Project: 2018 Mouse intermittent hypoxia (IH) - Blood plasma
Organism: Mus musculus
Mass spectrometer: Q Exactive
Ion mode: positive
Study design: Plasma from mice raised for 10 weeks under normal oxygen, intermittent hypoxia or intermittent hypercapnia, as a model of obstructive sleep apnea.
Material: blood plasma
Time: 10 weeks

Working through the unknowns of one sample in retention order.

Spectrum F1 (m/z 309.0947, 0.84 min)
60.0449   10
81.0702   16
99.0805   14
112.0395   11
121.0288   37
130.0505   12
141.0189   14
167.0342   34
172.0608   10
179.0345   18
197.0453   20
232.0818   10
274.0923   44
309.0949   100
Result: Probably not a sample metabolite as such: calcium adduct ion, CaC7H22N2O7Na+.

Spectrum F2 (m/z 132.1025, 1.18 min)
69.0703   5 C5H9+ (CH5NO2 lost)
72.0811   5 C4H10N+ (C2H4O2 lost)
72.9375   12
73.0288   5 C3H5O2+ (C3H9N lost)
86.0966   100 C5H12N+ (CH2O2 lost)
87.1000   6
88.0044   6
88.0236   9
89.0022   5
90.0551   9 C3H8NO2+ (C3H6 lost)
90.9478   5
97.0098   6
113.9640   7
132.1025   8 precursor
Result: [M+H]+ of C6H13NO2; a weak lead is Isoleucine, CCC(C)C(N)C(=O)O or something close to it. Class: Carboxylic acids and derivatives.
Chance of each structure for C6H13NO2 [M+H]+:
  Isoleucine, CCC(C)C(N)C(=O)O 0.59
  Leucine, CC(C)CC(N)C(=O)O 0.06
  not listed 0.35

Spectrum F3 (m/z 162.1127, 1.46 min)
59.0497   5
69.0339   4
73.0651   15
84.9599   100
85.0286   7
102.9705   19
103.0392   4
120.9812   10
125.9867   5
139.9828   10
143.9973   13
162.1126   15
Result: The ion is C7H16NO3+. A better scan would help confirm this. Much of the strong signal is not assigned to this ion.

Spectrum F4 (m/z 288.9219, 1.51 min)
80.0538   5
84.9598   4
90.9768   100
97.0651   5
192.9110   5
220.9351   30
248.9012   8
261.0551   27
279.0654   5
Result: Likely inorganic or metal-containing ion.

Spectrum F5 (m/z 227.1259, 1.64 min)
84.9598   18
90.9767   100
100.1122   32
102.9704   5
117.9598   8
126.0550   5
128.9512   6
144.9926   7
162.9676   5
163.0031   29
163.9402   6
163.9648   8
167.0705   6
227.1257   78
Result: Unknown.

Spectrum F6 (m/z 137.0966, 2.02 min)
56.9653   95
67.0546   27 C5H7+ (C4H6O lost)
79.0545   23 C6H7+ (C3H6O lost)
81.0702   41 C6H9+ (C3H4O lost)
91.0543   27 C7H7+ (C2H6O lost)
93.0700   29 C7H9+ (C2H4O lost)
95.0857   27 C7H11+ (C2H2O lost)
96.0444   19
109.0652   52 C7H9O+ (C2H4 lost)
109.1018   9 C8H13+ (CO lost)
110.0603   22
119.0858   23 C9H11+ (H2O lost)
120.0448   11
137.0966   100 precursor
Result: The ion is C9H13O+. May be an in-source fragment.

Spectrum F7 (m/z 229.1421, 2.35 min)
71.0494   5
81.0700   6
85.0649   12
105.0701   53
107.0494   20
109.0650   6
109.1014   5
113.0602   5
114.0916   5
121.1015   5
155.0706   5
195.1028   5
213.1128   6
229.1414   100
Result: By mass alone: 155.0706 C8H11O3+, 121.1015 C9H13+, 113.0602 C6H9O2+, 109.1014 C8H13+, 109.0650 C7H9O+, 85.0649 C5H9O+, 81.0700 C6H9+, 71.0494 C4H7O+.

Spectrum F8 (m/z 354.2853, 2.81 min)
57.0340   6 C3H5O+
59.0496   100 C3H7O+
117.0913   45 C6H13O2+
132.9876   4
175.1334   12 C9H19O3+
251.0092   6
308.9002   4
309.2275   21 C15H33O6+ (C2H7N lost)
Result: Ion formula probably C17H40NO6+. The call may need more than this one scan.
Chance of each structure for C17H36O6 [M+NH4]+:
  CCOCC(C)OCC(C)OCC(C)OCC(C)OCC(C)O 0.12
  CCOC(C)COC(C)COC(C)COC(C)COC(C)CO 0.08
  not listed 0.80
